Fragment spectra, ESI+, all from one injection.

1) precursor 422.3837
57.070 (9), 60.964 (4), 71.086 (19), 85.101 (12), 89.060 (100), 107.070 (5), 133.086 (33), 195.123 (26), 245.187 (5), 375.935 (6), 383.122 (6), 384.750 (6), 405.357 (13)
[M+NH4]+ of C23H48O5; probably 2-[2-[2-(2-pentadecoxyethoxy)ethoxy]ethoxy]ethanol, CCCCCCCCCCCCCCCOCCOCCOCCOCCO or a near isomer. Class: Organooxygen compounds. tR 8.3 min.
Ranked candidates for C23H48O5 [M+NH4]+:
2-[2-[2-(2-pentadecoxyethoxy)ethoxy]ethoxy]ethanol, CCCCCCCCCCCCCCCOCCOCCOCCOCCO 70%
none of these 30%
Annotated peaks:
57.070 = C4H9+
71.086 = C5H11+
85.101 = C6H13+
107.070 = C4H11O3+
195.123 = C8H19O5+
405.357 = C23H49O5+ (NH3 lost)

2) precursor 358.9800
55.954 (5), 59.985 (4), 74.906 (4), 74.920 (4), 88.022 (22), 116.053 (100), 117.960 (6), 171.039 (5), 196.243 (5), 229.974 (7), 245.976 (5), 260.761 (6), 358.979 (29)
Likely aluminium adduct ion: AlC15H8O7S+. tR 7.1 min.

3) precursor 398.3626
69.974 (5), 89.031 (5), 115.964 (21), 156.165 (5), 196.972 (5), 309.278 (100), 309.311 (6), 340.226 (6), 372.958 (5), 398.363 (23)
Tentative composition C24H48NO3+. tR 6.9 min.
Annotated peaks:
309.278 = C20H37O2+ (C4H11NO lost)
398.363 = C24H48NO3+ (precursor)

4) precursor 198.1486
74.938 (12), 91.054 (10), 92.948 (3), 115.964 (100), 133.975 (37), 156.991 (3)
Tentative composition C11H20NO2+. This spectrum alone may not be enough to confirm it. Some main peaks are unassigned, so the spectrum may be mixed. tR 7.6 min.

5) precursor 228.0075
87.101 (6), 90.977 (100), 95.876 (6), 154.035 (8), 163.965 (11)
Likely inorganic or metal-containing ion. tR 7.8 min.

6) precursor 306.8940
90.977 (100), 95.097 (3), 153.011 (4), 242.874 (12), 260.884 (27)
Likely inorganic or metal-containing ion. tR 7.7 min.

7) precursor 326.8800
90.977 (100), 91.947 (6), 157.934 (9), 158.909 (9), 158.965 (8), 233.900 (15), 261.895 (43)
Likely inorganic or metal-containing ion. tR 8.8 min.

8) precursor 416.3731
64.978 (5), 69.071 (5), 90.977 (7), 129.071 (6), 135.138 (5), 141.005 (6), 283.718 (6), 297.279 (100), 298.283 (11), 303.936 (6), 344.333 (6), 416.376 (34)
Formula candidates: C24H50NO4+ (score 0.69, explains 56%). If C24H50NO4+: assigned ions: 344.333 C24H42N+, 297.279 C19H37O2+, 129.071 C10H9+, 69.071 C5H9+. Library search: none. tR 6.8 min.

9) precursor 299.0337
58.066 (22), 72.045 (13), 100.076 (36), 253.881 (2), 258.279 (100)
No formula scored well. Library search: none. tR 6.0 min.

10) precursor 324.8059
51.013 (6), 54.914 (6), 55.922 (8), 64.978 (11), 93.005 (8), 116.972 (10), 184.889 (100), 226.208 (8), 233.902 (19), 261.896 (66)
Likely inorganic or metal-containing ion. tR 8.2 min.

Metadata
Mass spectrometer: Q Exactive
Study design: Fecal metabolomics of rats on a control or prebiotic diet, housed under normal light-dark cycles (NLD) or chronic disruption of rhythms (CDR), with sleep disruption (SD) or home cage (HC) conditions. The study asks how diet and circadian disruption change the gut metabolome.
Run type: blank
Title: ONR Primary - Rat - fecal
